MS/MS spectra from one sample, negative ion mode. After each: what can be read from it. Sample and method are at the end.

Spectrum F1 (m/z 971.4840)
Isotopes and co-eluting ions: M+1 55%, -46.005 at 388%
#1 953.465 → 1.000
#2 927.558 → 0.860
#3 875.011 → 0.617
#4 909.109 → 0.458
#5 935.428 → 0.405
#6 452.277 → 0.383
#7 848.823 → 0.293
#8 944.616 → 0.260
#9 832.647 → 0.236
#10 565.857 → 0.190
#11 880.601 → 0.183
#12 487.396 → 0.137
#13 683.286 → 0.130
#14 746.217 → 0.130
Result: Best ion formula, uncertain: C48H75O20-. Much of the strong signal is not assigned to this ion. RT 68.2 min. CE 35.

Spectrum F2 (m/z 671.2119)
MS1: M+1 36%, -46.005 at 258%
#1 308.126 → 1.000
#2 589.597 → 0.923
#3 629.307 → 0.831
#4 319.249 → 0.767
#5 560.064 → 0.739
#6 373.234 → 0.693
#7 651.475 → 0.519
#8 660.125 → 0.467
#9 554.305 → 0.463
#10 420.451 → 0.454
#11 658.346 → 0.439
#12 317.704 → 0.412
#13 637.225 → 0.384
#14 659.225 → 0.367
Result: Precursor loses H2S to 637.225. RT 68.3 min. CE 35.

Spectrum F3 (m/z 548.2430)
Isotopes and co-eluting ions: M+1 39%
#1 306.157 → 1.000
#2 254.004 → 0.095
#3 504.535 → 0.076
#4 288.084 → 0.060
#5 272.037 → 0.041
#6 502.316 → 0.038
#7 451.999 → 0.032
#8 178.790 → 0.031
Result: Formula candidates: C27H38N3O7S- (51% of fragment height); C26H43ClNO7S- (51% of fragment height). RT 68.8 min. CE 35.

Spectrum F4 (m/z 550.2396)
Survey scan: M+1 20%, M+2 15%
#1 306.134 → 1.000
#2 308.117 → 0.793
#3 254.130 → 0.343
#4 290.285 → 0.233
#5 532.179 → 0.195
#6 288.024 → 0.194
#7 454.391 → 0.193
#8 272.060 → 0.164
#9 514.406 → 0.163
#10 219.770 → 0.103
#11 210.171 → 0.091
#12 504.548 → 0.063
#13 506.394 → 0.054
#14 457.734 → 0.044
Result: Formula candidates: C26H36N3O10- (51% of fragment height). RT 69.6 min. CE 35.

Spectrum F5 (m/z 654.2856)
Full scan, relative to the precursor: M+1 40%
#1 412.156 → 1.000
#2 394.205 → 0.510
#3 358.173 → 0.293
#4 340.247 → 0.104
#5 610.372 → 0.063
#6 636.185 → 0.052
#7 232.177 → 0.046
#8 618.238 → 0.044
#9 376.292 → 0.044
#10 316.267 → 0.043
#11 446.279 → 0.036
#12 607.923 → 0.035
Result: Formula candidates: C34H44N3O8S- (72% of fragment height). RT 69.6 min. CE 35.

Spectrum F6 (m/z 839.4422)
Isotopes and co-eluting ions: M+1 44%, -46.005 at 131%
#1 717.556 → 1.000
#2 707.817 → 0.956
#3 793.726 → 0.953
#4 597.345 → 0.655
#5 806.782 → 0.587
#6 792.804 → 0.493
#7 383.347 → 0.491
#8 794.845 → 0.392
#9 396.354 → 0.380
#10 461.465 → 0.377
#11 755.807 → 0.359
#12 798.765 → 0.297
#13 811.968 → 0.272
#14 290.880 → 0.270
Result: Best ion formula, uncertain: C43H67O16-. Much of the strong signal is not assigned to this ion. RT 69.8 min. CE 35.

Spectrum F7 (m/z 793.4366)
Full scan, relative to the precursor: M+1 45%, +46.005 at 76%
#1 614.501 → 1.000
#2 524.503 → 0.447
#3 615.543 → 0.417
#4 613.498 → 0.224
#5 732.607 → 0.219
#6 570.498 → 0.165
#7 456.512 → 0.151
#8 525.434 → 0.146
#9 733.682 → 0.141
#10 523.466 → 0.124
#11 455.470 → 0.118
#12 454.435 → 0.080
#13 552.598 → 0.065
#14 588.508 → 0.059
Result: Best ion formula, uncertain: C42H65O14-. This scan alone may not settle the call. Much of the strong signal is not assigned to this ion. RT 69.9 min. CE 35.

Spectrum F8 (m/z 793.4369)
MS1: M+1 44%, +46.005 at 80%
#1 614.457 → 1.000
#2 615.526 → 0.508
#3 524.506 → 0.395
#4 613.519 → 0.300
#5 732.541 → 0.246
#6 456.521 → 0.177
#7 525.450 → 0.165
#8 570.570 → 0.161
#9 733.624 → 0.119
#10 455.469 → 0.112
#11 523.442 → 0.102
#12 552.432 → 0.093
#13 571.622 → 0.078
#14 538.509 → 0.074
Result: Best ion formula, uncertain: C42H65O14-. Much of the strong signal is not assigned to this ion. RT 70.0 min. CE 35.

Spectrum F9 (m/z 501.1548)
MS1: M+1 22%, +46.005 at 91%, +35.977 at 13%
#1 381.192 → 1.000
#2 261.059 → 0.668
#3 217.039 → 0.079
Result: Formula candidates: C21H29N2O10S- (95% of fragment height). RT 71.1 min. CE 35.

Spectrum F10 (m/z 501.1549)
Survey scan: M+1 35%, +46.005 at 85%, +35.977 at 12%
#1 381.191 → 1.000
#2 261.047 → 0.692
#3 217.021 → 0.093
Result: Formula candidates: C21H29N2O10S- (96% of fragment height). RT 71.2 min. CE 35.

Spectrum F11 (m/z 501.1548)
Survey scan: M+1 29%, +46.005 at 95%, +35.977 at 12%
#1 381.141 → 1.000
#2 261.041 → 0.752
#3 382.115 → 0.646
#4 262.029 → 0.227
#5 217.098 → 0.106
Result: Formula candidates: C21H29N2O10S- (86% of fragment height). Top candidate: [M-H]- of C21H30N2O10S. Assuming C21H29N2O10S-: assigned ions: 382.115 C17H20NO9-, 261.041 C13H9O6-, 217.098 C12H13N2O2-. RT 71.3 min. CE 35.

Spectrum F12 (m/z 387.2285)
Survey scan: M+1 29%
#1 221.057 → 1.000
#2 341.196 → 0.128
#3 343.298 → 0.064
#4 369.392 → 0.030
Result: Formula candidates: C22H31N2O4- (53% of fragment height). Top candidate: [M-H]- of C22H32N2O4. RT 71.3 min. CE 35.

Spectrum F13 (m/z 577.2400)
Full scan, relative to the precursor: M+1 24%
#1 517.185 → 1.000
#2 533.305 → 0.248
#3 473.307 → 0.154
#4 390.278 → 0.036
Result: Formula candidates: C28H37N2O11- (42% of fragment height). RT 71.7 min. CE 35.

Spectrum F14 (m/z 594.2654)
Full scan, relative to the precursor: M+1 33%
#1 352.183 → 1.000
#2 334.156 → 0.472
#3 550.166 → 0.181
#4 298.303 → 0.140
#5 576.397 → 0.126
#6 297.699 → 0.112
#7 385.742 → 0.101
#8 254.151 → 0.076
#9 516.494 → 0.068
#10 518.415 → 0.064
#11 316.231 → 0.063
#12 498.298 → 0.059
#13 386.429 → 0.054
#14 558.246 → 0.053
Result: Formula candidates: C35H39F3NO2S- (54% of fragment height). RT 71.9 min. CE 35.

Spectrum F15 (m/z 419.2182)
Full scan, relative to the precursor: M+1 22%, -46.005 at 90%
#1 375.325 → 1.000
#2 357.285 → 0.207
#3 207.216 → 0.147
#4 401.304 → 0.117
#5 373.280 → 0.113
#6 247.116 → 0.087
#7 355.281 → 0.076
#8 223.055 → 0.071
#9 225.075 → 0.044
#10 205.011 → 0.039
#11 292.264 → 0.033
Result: Best ion formula, uncertain: C22H31N2O6-. Another ion of the same compound would help confirm this. Much of the strong signal is not assigned to this ion. RT 72.1 min. CE 35.

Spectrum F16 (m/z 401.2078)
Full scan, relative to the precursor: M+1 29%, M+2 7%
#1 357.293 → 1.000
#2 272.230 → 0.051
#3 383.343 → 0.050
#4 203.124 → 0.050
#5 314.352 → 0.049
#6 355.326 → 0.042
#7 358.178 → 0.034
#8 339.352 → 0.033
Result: Composition C22H29N2O5-; not identified further. This scan alone may not settle the call. Much of the strong signal is not assigned to this ion. RT 72.1 min. CE 35.

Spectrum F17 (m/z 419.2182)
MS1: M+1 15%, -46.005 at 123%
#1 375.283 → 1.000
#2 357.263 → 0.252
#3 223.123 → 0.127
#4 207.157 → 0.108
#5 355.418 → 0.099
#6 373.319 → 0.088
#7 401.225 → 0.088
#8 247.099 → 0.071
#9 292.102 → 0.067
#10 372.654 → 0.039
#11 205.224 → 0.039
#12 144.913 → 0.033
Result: Best ion formula, uncertain: C22H31N2O6-. Another ion of the same compound would help confirm this. Much of the strong signal is not assigned to this ion. RT 72.1 min. CE 35.

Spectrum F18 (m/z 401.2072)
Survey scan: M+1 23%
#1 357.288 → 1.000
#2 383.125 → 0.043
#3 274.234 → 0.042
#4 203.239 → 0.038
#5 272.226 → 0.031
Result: Composition C22H29N2O5-; not identified further. This scan alone may not settle the call. Much of the strong signal is not assigned to this ion. RT 72.1 min. CE 35.

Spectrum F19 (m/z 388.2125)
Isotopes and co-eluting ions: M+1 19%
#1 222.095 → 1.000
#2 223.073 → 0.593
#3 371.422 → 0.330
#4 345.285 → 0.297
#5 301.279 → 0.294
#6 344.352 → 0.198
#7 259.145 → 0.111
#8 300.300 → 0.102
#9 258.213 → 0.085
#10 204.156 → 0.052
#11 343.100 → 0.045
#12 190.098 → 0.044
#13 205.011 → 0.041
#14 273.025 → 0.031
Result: Best ion formula, uncertain: C22H30NO5-. This scan alone may not settle the call. Much of the strong signal is not assigned to this ion. RT 72.2 min. CE 35.

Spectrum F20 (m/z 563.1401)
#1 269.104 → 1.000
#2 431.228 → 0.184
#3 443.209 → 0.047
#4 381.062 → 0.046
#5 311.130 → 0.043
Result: Best ion formula, uncertain: C26H27O14-. The spectrum may be mixed. RT 72.4 min. CE 35.
Peaks: m/z 381.062 C20H13O8- (C6H14O6 lost); m/z 311.130 C19H19O4-; m/z 269.104 C13H17O6-
Candidates for C26H28O14 [M-H]-, with the chance of each: Schaftoside, O=c1cc(-c2ccc(O)cc2)oc2c(C3OCC(O)C(O)C3O)c(O)c(C3OC(CO)C(O)C(O)C3O)c(O)c12, p=0.26; Apiin, O=c1cc(-c2ccc(O)cc2)oc2cc(OC3OC(CO)C(O)C(O)C3OC3OCC(O)(CO)C3O)cc(O)c12, p=0.04; other, p=0.70

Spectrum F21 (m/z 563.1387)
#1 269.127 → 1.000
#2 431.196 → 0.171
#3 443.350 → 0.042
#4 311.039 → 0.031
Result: Best ion formula, uncertain: C26H27O14-. This scan alone may not settle the call. Much of the strong signal is not assigned to this ion. The spectrum may be mixed. RT 72.6 min. CE 35.

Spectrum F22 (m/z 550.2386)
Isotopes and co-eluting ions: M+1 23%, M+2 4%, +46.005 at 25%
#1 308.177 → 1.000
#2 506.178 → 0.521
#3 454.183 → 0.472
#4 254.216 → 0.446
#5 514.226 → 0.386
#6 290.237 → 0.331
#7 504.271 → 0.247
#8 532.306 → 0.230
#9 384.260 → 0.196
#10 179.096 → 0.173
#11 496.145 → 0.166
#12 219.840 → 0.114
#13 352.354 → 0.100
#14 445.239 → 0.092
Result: Formula candidates: C20H45N3O8PS2- (72% of fragment height). RT 72.8 min. CE 35.

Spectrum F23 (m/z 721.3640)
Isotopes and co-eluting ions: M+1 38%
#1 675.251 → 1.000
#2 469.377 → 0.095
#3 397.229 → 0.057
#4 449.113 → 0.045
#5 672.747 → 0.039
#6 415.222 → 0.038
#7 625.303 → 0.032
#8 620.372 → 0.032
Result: Best ion formula, uncertain: C34H57O16-. This scan alone may not settle the call. Much of the strong signal is not assigned to this ion. RT 72.9 min. CE 35.

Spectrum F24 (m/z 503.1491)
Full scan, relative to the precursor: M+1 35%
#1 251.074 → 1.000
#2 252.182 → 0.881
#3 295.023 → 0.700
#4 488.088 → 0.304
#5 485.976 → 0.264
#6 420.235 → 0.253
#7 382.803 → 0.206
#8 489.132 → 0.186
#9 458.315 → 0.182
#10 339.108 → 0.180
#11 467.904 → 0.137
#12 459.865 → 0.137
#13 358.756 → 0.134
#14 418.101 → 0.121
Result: Possibly a dimer of the ion at 251.074. Formula candidates: C24H27N2O8S- (53% of fragment height). RT 72.9 min. CE 35.

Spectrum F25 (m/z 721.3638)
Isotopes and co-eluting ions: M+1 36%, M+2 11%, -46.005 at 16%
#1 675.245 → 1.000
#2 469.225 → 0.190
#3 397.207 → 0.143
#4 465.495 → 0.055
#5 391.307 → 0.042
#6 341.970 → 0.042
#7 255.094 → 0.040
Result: Best ion formula, uncertain: C34H57O16-. This scan alone may not settle the call. Much of the strong signal is not assigned to this ion. RT 72.9 min. CE 35.

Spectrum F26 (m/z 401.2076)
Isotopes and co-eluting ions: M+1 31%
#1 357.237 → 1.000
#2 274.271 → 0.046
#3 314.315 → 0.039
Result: Composition C22H29N2O5-; not identified further. This scan alone may not settle the call. Much of the strong signal is not assigned to this ion. RT 73.1 min. CE 35.

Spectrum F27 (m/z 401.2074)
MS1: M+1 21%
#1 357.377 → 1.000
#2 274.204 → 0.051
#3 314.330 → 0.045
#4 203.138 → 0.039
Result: Composition C22H29N2O5-; not identified further. This scan alone may not settle the call. Much of the strong signal is not assigned to this ion. RT 73.1 min. CE 35.

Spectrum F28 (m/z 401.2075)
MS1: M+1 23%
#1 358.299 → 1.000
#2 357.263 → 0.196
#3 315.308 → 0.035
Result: Composition C22H29N2O5-; not identified further. This scan alone may not settle the call. Much of the strong signal is not assigned to this ion. RT 73.2 min. CE 35.

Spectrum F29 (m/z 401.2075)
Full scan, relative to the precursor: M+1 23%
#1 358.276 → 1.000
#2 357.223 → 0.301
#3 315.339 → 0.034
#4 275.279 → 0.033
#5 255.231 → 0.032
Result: Composition C22H29N2O5-; not identified further. This scan alone may not settle the call. Much of the strong signal is not assigned to this ion. RT 73.2 min. CE 35.

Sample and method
Listed for the study as a whole: Petroselinum crispum, blank sample
Instrument: LTQ-FT (Thermo Fisher Scientific)
Sample metadata: organism: Petroselinum crispum; treatment: cultivation shelf grown, 34S labeled; tissue: root
Title: LC-MS analysis of parsley
